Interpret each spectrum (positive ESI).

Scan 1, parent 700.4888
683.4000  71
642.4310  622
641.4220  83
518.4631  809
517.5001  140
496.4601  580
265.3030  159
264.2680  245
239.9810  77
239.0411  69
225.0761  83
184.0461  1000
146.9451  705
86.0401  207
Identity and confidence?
Tentative composition C36H72NNaO8P+. Retention 22.2 min.

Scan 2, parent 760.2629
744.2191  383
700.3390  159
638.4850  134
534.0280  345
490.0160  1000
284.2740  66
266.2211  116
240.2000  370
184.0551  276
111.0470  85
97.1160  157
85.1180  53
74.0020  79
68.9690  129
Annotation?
Tentative composition C33H46NO19+. This scan alone may not settle the call. Much of the strong signal is not assigned to this ion. Retention 22.3 min.

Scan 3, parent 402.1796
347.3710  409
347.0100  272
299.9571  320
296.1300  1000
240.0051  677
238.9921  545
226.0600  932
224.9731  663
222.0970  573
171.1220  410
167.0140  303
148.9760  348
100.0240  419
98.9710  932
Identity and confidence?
No annotation. Retention 22.2 min.

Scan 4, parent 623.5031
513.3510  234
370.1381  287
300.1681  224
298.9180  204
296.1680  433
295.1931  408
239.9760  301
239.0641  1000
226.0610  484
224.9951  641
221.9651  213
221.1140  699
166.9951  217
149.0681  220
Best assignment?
The ion is C41H67O4+. This scan alone may not settle the call. Much of the strong signal is not assigned to this ion. Retention 22.3 min.

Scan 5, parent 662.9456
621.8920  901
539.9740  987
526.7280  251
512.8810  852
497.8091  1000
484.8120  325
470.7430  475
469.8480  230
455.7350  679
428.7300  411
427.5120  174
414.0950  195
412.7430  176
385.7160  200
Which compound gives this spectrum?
Likely inorganic or metal-containing ion. Retention 22.3 min.

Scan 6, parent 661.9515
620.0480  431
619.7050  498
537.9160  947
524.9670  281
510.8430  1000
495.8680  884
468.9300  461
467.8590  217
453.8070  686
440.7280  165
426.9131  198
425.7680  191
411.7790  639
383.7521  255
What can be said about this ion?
Likely inorganic or metal-containing ion. Retention 22.3 min.

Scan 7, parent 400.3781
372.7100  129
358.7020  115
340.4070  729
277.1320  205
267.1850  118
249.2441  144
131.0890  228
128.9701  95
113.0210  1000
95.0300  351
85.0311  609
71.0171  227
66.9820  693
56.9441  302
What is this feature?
Tentative composition C24H50NO3+. Much of the strong signal is not assigned to this ion. Retention 22.3 min.

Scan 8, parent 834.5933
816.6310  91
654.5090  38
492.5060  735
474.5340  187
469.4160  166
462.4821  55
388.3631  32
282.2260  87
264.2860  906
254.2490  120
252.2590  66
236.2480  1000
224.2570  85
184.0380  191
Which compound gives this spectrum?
Tentative composition C44H84NO13+. This scan alone may not settle the call. Retention 22.3 min.

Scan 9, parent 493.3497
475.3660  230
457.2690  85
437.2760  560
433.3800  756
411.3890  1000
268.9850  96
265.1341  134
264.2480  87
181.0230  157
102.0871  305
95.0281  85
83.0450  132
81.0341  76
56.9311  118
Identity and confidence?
The ion is C27H50NaO6+. Another ion of the same compound would help confirm this. Retention 22.2 min.

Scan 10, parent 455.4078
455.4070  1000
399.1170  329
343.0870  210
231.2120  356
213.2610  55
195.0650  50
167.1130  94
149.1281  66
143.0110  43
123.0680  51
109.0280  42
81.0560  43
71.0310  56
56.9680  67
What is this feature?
Not annotated. Retention 22.3 min.

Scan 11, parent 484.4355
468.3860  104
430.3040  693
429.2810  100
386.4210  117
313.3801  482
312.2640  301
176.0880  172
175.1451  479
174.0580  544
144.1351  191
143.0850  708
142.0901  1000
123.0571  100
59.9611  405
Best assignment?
Tentative composition C29H58NO4+. This scan alone may not settle the call. Much of the strong signal is not assigned to this ion. Retention 22.3 min.

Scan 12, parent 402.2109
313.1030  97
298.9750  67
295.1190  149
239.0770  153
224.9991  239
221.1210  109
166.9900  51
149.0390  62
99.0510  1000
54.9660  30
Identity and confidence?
Likely siloxane background ion. This scan alone may not settle the call. Retention 22.3 min.

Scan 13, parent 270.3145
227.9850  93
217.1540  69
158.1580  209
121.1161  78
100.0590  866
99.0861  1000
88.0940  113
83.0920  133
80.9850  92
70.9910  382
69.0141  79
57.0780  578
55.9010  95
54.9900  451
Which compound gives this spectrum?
Tentative composition C18H40N+. This scan alone may not settle the call. Much of the strong signal is not assigned to this ion. Retention 22.3 min.

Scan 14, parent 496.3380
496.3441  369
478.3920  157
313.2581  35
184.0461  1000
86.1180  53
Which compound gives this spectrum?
Tentative composition C24H51NO7P+. This scan alone may not settle the call. Retention 22.3 min.

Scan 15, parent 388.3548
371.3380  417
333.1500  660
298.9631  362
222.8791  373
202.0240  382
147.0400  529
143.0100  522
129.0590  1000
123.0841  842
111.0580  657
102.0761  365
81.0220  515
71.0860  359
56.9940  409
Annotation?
The ion is C24H47NNaO+. Another ion of the same compound would help confirm this. Much of the strong signal is not assigned to this ion. Retention 22.3 min.

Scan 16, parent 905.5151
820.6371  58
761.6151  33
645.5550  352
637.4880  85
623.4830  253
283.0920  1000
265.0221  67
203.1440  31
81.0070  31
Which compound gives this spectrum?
The ion is C47H79NaO13P+. Another ion of the same compound would help confirm this. Retention 22.3 min.

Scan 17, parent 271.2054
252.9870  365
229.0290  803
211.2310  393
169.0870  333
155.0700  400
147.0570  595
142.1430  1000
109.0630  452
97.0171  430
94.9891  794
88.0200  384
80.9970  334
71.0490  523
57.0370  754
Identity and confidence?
No annotation. Retention 22.2 min.

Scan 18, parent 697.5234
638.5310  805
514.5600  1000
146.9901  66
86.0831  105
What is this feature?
Likely inorganic or metal-containing ion. Retention 22.3 min.

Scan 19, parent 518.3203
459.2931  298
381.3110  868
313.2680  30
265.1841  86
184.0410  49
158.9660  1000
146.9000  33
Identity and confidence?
Tentative composition C24H50NNaO7P+. This scan alone may not settle the call. Much of the strong signal is not assigned to this ion. Retention 22.3 min.

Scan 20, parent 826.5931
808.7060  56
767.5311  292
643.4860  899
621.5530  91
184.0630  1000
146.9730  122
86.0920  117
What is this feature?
Tentative composition C46H85NO9P+. This scan alone may not settle the call. Retention 22.3 min.

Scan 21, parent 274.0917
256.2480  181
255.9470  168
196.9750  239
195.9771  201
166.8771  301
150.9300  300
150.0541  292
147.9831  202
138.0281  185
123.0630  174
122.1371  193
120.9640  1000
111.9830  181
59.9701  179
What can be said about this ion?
Unassigned. Retention 22.3 min.

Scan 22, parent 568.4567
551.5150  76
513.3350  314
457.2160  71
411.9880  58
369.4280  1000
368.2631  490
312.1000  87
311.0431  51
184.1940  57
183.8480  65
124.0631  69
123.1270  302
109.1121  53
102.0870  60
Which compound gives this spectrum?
Tentative composition C33H62NO6+. This scan alone may not settle the call. Much of the strong signal is not assigned to this ion. Retention 22.3 min.

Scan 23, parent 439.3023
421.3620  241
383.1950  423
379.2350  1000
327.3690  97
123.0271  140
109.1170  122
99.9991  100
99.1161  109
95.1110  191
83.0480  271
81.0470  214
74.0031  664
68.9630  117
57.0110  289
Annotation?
Not annotated. Retention 22.3 min.

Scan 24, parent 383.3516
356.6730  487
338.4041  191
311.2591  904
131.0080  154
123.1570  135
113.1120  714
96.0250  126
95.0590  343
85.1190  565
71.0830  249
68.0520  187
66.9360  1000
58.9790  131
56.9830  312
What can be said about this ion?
The ion is C24H47O3+. This scan alone may not settle the call. Much of the strong signal is not assigned to this ion. Retention 22.3 min.

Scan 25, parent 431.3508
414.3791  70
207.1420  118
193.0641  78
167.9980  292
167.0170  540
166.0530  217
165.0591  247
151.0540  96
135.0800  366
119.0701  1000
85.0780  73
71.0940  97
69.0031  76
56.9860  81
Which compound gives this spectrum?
Tentative composition C28H47O3+. This scan alone may not settle the call. Much of the strong signal is not assigned to this ion. Retention 22.3 min.

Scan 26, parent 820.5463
761.5350  223 [C44H76NO7P+•]
637.5610  1000
489.2851  111
184.0291  108
146.9580  99
86.0260  102
Identity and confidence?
Tentatively the lipid LPS 38:4 (C44H80NO9P, [M+Na]+). Retention 22.3 min.

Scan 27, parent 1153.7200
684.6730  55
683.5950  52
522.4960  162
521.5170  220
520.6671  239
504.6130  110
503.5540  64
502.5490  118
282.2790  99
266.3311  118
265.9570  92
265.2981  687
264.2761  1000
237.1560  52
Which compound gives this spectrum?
Tentative composition C57H105N2O21+. Much of the strong signal is not assigned to this ion. Retention 22.2 min.

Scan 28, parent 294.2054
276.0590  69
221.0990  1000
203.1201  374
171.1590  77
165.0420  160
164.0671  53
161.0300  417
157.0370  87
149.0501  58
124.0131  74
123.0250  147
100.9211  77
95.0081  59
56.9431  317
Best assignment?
Tentative composition C17H28NO3+. This scan alone may not settle the call. Much of the strong signal is not assigned to this ion. Retention 22.3 min.

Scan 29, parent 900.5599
719.5101  99
625.5140  1000 [C34H74O7P+]
624.5370  246
623.4811  126 [C44H63O2+]
470.6510  65
469.3810  120 [C35H49+]
456.2231  59 [C22H34NO9+]
455.4541  52
306.1400  79
305.8290  172
253.1681  53
184.1161  82
104.1180  86
95.1131  48
What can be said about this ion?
Tentatively the lipid PI 38:6 (C47H79O13P, [M+NH4]+). This scan alone may not settle the call. Retention 22.2 min.

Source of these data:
Source: Homo sapiens
Acquired on: Orbitrap Eclipse
Preparation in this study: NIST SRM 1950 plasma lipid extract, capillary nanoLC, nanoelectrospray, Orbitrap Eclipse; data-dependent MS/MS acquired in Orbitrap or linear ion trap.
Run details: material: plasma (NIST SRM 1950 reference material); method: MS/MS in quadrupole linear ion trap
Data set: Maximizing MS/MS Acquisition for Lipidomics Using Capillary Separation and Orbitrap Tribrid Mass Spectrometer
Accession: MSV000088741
